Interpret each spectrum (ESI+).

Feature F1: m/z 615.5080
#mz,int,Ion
57.071,0.77,C4H9+
71.086,1.05,C5H11+
87.044,0.63,
89.060,3.44,
133.086,1.85,
318.241,4.08,C18H33NNaO2+
334.235,16.85,C18H33NNaO3+
336.251,1.49,C18H35NNaO3+
615.507,100.00,precursor
-> Ion formula probably C36H68N2NaO4+. It comes off at 5.4 min.
Candidates for C36H68N2O4 [M+Na]+, with the chance of each: 16% CCCCCCCCC=CCCCCCCCC(=O)NOONC(=O)CCCCCCCC=CCCCCCCCC (in silico); 84% something else

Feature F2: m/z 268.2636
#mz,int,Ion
57.070,1.32,C4H9+
58.066,1.14,C3H8N+
69.071,0.94,C5H9+
71.086,1.20,C5H11+
95.086,1.45,C7H11+
211.206,1.52,C14H27O+ (loss of C3H7N)
212.120,2.97,
214.795,2.36,
214.821,1.76,
268.263,100.00,precursor
-> Ion formula C17H34NO+; adduct and structure open. It comes off at 7.6 min.

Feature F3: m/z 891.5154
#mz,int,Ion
67.055,14.60,C5H7+
81.070,17.87,C6H9+
120.966,66.55,
385.275,46.56,C25H37O3+
387.288,52.15,C23H40NaO3+
407.256,70.26,
409.271,78.86,
505.233,95.36,C25H39NaO7P+
507.248,100.00,C25H41NaO7P+
703.812,13.29,
-> Ion C50H77NaO10P+, likely [M+Na]+ of C50H77O10P; structure open. Likely class: Glycerophospholipids. It comes off at 7.9 min.

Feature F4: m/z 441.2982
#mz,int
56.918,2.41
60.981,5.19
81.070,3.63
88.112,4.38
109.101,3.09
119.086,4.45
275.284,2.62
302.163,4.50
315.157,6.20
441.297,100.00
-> Ion formula probably C26H42NaO4+. It comes off at 7.9 min.

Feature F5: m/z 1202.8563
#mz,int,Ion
100.113,47.92,C6H14N+
142.086,50.20,C7H12NO2+
156.102,43.46,C8H14NO2+
199.145,71.29,C10H19N2O2+
214.876,100.00,
224.165,93.12,C13H22NO2+
298.214,53.86,C15H28N3O3+
323.232,35.82,C14H27N8O+
397.282,36.06,
425.313,50.83,
-> Ion C62H112N11O12+, likely [M+H]+ of C62H111N11O12; structure open. It comes off at 5.9 min.

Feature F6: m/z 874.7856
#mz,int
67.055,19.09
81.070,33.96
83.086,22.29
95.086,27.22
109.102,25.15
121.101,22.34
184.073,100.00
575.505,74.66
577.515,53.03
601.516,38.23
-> Low-mass fragments fit 121.101 C9H13+, 109.102 C8H13+, 95.086 C7H11+, 83.086 C6H11+, 81.070 C6H9+, 67.055 C5H7+. It comes off at 5.9 min.

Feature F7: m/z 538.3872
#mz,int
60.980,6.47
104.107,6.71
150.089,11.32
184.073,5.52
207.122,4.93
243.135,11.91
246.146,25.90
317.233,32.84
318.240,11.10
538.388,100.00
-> Low-mass fragments fit 104.107 C5H14NO+. Often a marker: 104.107 (choline); isomers are possible. Ranked ion formulas (unconfirmed): C32H53NNaO4+, score 0.08. It comes off at 5.9 min.

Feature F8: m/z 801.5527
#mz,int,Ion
184.074,7.89,
219.174,100.00,C15H23O+
-> Ion formula probably C48H73N4O6+. It comes off at 6.9 min.
Candidates for C48H69N3O6 [M+NH4]+, with the chance of each: 30% Irganox 3114, CC(C)(C)c1cc(Cn2c(=O)n(Cc3cc(C(C)(C)C)c(O)c(C(C)(C)C)c3)c(=O)n(Cc3cc(C(C)(C)C)c(O)c(C(C)(C)C)c3)c2=O)cc(C(C)(C)C)c1O; 70% something else

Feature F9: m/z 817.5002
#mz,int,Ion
88.113,21.86,
89.060,30.47,
120.966,81.15,
184.073,25.05,C9H12O4+•
337.274,96.53,
359.256,27.98,C21H36NaO3+
361.274,37.65,C23H37O3+
383.256,60.25,
457.233,82.08,C21H39NaO7P+
481.232,100.00,C23H39NaO7P+
-> Ion formula probably C44H75NaO10P+. It comes off at 7.9 min.

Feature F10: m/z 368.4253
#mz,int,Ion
60.082,0.86,C3H10N+
216.810,0.81,
368.425,100.00,precursor
-> Ion formula probably C25H54N+. This scan alone may not settle the call. It comes off at 7.4 min.

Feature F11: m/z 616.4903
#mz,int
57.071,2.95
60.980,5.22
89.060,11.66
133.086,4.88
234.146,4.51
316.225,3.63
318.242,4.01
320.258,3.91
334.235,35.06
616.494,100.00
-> Low-mass fragments fit 133.086 C6H13O3+, 89.060 C4H9O2+, 57.071 C4H9+. Often a marker: 89.060 (polyethylene glycol unit); isomers are possible. It comes off at 6.8 min.

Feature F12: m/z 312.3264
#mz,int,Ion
57.071,1.71,C4H9+
60.045,6.61,C2H6NO+
71.086,1.35,C5H11+
85.102,0.69,C6H13+
216.131,0.67,
216.156,0.52,
312.326,100.00,precursor
-> Tentatively N-octadecylacetamide, CCCCCCCCCCCCCCCCCCNC(C)=O or a related isomer (C20H41NO, [M+H]+). It comes off at 7.5 min.
Candidates for C20H41NO [M+H]+, with the chance of each: 68% N-octadecylacetamide, CCCCCCCCCCCCCCCCCCNC(C)=O; 32% something else

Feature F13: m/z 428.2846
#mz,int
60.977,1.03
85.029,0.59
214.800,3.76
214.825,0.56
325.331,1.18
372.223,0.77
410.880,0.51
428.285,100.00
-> Losses from the precursor: C4H8 to 372.223. Low-mass fragments fit 85.029 C4H5O2+. It comes off at 6.1 min.

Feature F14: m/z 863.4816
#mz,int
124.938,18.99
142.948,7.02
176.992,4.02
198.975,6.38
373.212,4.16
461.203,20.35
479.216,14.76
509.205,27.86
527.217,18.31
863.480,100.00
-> Not annotated. It comes off at 7.6 min.

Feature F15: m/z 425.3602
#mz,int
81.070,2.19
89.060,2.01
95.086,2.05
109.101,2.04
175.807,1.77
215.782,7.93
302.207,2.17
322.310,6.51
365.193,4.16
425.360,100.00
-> Low-mass fragments fit 109.101 C8H13+, 95.086 C7H11+, 89.060 C4H9O2+, 81.070 C6H9+. Often a marker: 89.060 (polyethylene glycol unit); isomers are possible. It comes off at 7.5 min.

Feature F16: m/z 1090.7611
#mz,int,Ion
100.113,60.94,C6H14N+
114.092,50.39,C6H12NO+
142.086,88.72,C7H12NO2+
156.102,59.81,C8H14NO2+
199.144,86.91,C10H19N2O2+
224.164,100.00,C13H22NO2+
298.213,45.68,C15H28N3O3+
397.282,33.08,
425.313,58.69,
694.484,36.82,
-> Ion C55H100N11O11+, likely [M+H]+ of C55H99N11O11; structure open. It comes off at 5.6 min.
Candidates for C55H99N11O11 [M+H]+, with the chance of each: 17% CCC1NC(=O)CN(C)C(=O)C(C(C)C)N(C)C(=O)C(CC(C)C)N(C)C(=O)C(CC(C)C)N(C)C(=O)C(C)NC(=O)C(C)NC(=O)C(CC(C)C)N(C)C(=O)C(C(C)C)NC(=O)C(CC(C)C)N(C)C(=O)CN(C)C1=O; 83% something else

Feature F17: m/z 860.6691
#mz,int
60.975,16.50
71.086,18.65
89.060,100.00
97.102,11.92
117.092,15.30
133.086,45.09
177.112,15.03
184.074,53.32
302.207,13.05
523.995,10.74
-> Low-mass fragments fit 117.092 C6H13O2+, 97.102 C7H13+, 89.060 C4H9O2+, 71.086 C5H11+. Often a marker: 89.060 (polyethylene glycol unit); isomers are possible. It comes off at 6.9 min.

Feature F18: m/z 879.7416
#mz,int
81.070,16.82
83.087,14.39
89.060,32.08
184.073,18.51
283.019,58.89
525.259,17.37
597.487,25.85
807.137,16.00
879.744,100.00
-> Low-mass fragments fit 89.060 C4H9O2+, 83.087 C6H11+, 81.070 C6H9+. Often a marker: 89.060 (polyethylene glycol unit); isomers are possible. It comes off at 7.8 min.

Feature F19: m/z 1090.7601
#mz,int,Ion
86.097,29.64,C5H12N+
100.112,55.27,C6H14N+
114.092,48.36,C6H12NO+
142.086,87.21,C7H12NO2+
156.102,55.81,C8H14NO2+
199.144,69.68,C10H19N2O2+
224.164,100.00,C11H20N4O+•
298.212,36.74,C11H24N9O+
397.280,28.91,
425.313,48.00,
-> Ion C55H100N11O11+, likely [M+H]+ of C55H99N11O11; structure open. It comes off at 6.2 min.
Candidates for C55H99N11O11 [M+H]+, with the chance of each: 17% CCC1NC(=O)CN(C)C(=O)C(C(C)C)N(C)C(=O)C(CC(C)C)N(C)C(=O)C(CC(C)C)N(C)C(=O)C(C)NC(=O)C(C)NC(=O)C(CC(C)C)N(C)C(=O)C(C(C)C)NC(=O)C(CC(C)C)N(C)C(=O)CN(C)C1=O; 83% something else

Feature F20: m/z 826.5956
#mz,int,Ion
60.977,3.05,
86.097,7.20,C5H12N+
125.000,2.73,
184.074,100.00,C5H15NO4P+
227.200,3.32,
-> Likely the lipid PC 38:4;O (C46H84NO9P, [M+H]+). It comes off at 7.7 min.

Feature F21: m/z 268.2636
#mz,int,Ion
57.071,1.29,C4H9+
58.066,1.37,C3H8N+
71.086,1.60,C5H11+
83.086,1.10,C6H11+
95.086,1.18,C7H11+
97.101,1.28,C7H13+
211.206,1.81,C14H27O+ (loss of C3H7N)
212.120,3.37,
214.879,4.53,
268.264,100.00,precursor
-> Ion formula C17H34NO+; adduct and structure open. It comes off at 6.0 min.

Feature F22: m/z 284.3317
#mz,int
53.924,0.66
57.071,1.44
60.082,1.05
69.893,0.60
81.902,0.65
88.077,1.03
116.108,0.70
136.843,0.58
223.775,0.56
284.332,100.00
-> Tentatively cetrimonium, CCCCCCCCCCCCCCCC[N+](C)(C)C or a related isomer (C19H42N, [M]+). It comes off at 5.7 min.

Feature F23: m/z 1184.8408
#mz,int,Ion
100.113,54.59,C6H14N+
142.086,47.53,C7H12NO2+
171.149,49.29,C9H19N2O+
199.144,94.09,
214.822,98.54,
224.165,100.00,C13H22NO2+
298.213,68.21,C15H28N3O3+
322.212,63.38,
323.232,49.29,C14H27N8O+
425.311,81.59,
-> Tentatively CC=CCC(C)C=C1C(=O)NC(CC)C(=O)N(C)CC(=O)N(C)C(CC(C)C)C(=O)NC(C(C)C)C(=O)N(C)C(CC(C)C)C(=O)NC(C)C(=O)NC(C)C(=O)N(C)C(CC(C)C)C(=O)N(C)C(CC(C)C)C(=O)N(C)C(C(C)C)C(=O)N1C or a related isomer (C62H109N11O11, [M+H]+). It comes off at 6.1 min.
Candidates, with the chance of each: 21% CC=CCC(C)C=C1C(=O)NC(CC)C(=O)N(C)CC(=O)N(C)C(CC(C)C)C(=O)NC(C(C)C)C(=O)N(C)C(CC(C)C)C(=O)NC(C)C(=O)NC(C)C(=O)N(C)C(CC(C)C)C(=O)N(C)C(CC(C)C)C(=O)N(C)C(C(C)C)C(=O)N1C as [M+H]+; 5% CC=CCC(C)C1CC(C)C2C(=O)N(C)C1C(=O)NC(CC)C(=O)N(C)CC(=O)N(C)C(CC(C)C)C(=O)NC(C(C)C)C(=O)N(C)C(CC(C)C)C(=O)NC(C)C(=O)NC(C)C(=O)N(C)C(CC(C)C)C(=O)N(C)C(CC(C)C)C(=O)N2C as [M+H]+; 3% Isocyclosporin A, CC=CCC(C)C1OC(=O)C(C(C)C)N(C)C(=O)C(CC(C)C)N(C)C(=O)C(CC(C)C)N(C)C(=O)C(C)NC(=O)C(C)NC(=O)C(CC(C)C)N(C)C(=O)C(C(C)C)NC(=O)C(CC(C)C)N(C)C(=O)CN(C)C(=O)C(CC)NC(=O)C1NC as [M+H-H2O]+; 71% something else

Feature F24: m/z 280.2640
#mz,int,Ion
67.055,21.87,C5H7+
69.071,23.84,C5H9+
81.071,38.50,C6H9+
83.086,25.99,C6H11+
95.086,49.36,C7H11+
109.102,37.77,C8H13+
123.117,27.98,C9H15+
245.227,56.52,C18H29+ (loss of H2O + NH3)
263.237,65.13,C18H31O+ (loss of NH3)
280.264,100.00,precursor
-> Ion formula C18H34NO+; adduct and structure open. Likely class: Fatty Acyls. It comes off at 5.9 min.

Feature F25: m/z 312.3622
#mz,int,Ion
57.071,2.42,C4H9+
71.086,2.21,C5H11+
85.102,1.01,C6H13+
216.081,0.65,
216.106,0.83,
256.263,0.69,
271.030,0.90,
289.040,1.09,
295.292,0.50,
312.362,100.00,precursor
-> Ion formula probably C21H46N+. This scan alone may not settle the call. It comes off at 6.0 min.

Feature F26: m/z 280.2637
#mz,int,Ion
69.070,19.45,C5H9+
81.071,28.79,C6H9+
95.086,33.82,C7H11+
97.101,19.62,C7H13+
109.102,27.99,C8H13+
123.117,19.88,C9H15+
220.061,18.54,
245.227,41.81,C18H29+ (loss of H2O + NH3)
263.238,44.62,C18H31O+ (loss of NH3)
280.264,100.00,precursor
-> Ion formula C18H34NO+; adduct and structure open. It comes off at 7.0 min.

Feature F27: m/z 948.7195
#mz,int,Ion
71.086,23.60,C5H11+
73.065,16.44,C4H9O+
85.102,17.48,C6H13+
87.045,19.74,C4H7O2+
89.060,100.00,C4H9O2+
133.086,50.44,C6H13O3+
214.765,29.54,
214.790,60.89,
302.163,12.71,
948.734,28.20,precursor
-> Ion C48H102NO16+, likely [M+NH4]+ of C48H98O16; structure open. This scan alone may not settle the call. It comes off at 6.3 min.
Candidates for C48H98O16 [M+NH4]+, with the chance of each: 39% CCCCCCCCCCCCCCCCCCOCCOCCOCCOCCOCCOCCOCCOCCOCCOCCOCCOCCOCCOCCOCCO; 61% something else

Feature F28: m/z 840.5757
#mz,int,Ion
60.975,3.56,
86.097,6.41,C5H12N+
125.000,2.96,
184.073,100.00,C5H15NO4P+
657.509,3.08,
-> A weak lead: PS 40:4, C46H82NO10P, [M+H]+. The call may need more than this one scan. It comes off at 7.3 min.

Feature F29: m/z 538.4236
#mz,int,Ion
60.082,3.81,
60.890,2.17,
86.097,7.79,C5H12N+
100.112,2.62,
104.107,100.00,C5H14NO+
125.000,4.51,C2H6O4P+
184.073,15.83,
215.071,7.10,
215.098,3.21,
538.425,23.68,precursor
-> Ion C28H61NO6P+, likely [M+H]+ of C28H60NO6P; structure open. Likely class: Glycerophospholipids. It comes off at 6.8 min.

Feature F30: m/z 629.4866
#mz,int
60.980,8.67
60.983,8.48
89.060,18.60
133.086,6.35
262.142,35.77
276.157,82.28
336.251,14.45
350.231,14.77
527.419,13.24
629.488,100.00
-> Low-mass fragments fit 89.060 C4H9O2+. Often a marker: 89.060 (polyethylene glycol unit); isomers are possible. It comes off at 5.5 min.

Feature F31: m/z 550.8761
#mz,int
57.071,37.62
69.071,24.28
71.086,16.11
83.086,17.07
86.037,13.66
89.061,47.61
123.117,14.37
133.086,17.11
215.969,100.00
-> Low-mass fragments fit 123.117 C9H15+, 89.061 C4H9O2+, 83.086 C6H11+, 71.086 C5H11+, 69.071 C5H9+, 57.071 C4H9+. Often a marker: 89.061 (polyethylene glycol unit); isomers are possible. It comes off at 5.7 min.

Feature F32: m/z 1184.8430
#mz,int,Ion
89.060,38.75,
100.113,65.28,C6H14N+
156.102,49.37,C8H14NO2+
199.144,80.57,C10H19N2O2+
215.231,98.44,
224.165,100.00,C13H22NO2+
251.176,56.54,C14H23N2O2+
298.214,59.81,C15H28N3O3+
322.213,65.23,C17H28N3O3+
425.313,92.04,
-> Tentatively CC=CCC(C)C=C1C(=O)NC(CC)C(=O)N(C)CC(=O)N(C)C(CC(C)C)C(=O)NC(C(C)C)C(=O)N(C)C(CC(C)C)C(=O)NC(C)C(=O)NC(C)C(=O)N(C)C(CC(C)C)C(=O)N(C)C(CC(C)C)C(=O)N(C)C(C(C)C)C(=O)N1C or a related isomer (C62H109N11O11, [M+H]+). It comes off at 5.3 min.
Candidates, with the chance of each: 21% CC=CCC(C)C=C1C(=O)NC(CC)C(=O)N(C)CC(=O)N(C)C(CC(C)C)C(=O)NC(C(C)C)C(=O)N(C)C(CC(C)C)C(=O)NC(C)C(=O)NC(C)C(=O)N(C)C(CC(C)C)C(=O)N(C)C(CC(C)C)C(=O)N(C)C(C(C)C)C(=O)N1C as [M+H]+; 5% CC=CCC(C)C1CC(C)C2C(=O)N(C)C1C(=O)NC(CC)C(=O)N(C)CC(=O)N(C)C(CC(C)C)C(=O)NC(C(C)C)C(=O)N(C)C(CC(C)C)C(=O)NC(C)C(=O)NC(C)C(=O)N(C)C(CC(C)C)C(=O)N(C)C(CC(C)C)C(=O)N2C as [M+H]+; 3% Isocyclosporin A, CC=CCC(C)C1OC(=O)C(C(C)C)N(C)C(=O)C(CC(C)C)N(C)C(=O)C(CC(C)C)N(C)C(=O)C(C)NC(=O)C(C)NC(=O)C(CC(C)C)N(C)C(=O)C(C(C)C)NC(=O)C(CC(C)C)N(C)C(=O)CN(C)C(=O)C(CC)NC(=O)C1NC as [M+H-H2O]+; 71% something else

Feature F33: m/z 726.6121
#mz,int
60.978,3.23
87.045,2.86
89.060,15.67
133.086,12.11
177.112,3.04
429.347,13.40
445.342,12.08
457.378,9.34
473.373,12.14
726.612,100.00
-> Low-mass fragments fit 89.060 C4H9O2+, 87.045 C4H7O2+. Often a marker: 89.060 (polyethylene glycol unit); isomers are possible. It comes off at 6.8 min.

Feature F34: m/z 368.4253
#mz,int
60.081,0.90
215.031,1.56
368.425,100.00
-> Ion formula probably C25H54N+. It comes off at 6.2 min.

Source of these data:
Source: Mus musculus
Mass spectrometer: Thermo Q Exactive HF-X Orbitrap
Sample: genotype: p53 K316P mutant; extract: water/methanol/MTBE liquid-liquid partition; strain: C57BL/6J; material: liver; method: reversed phase C18 lipidomics, positive/negative switching; experimental factor(s): p53 K316P m/m
Title: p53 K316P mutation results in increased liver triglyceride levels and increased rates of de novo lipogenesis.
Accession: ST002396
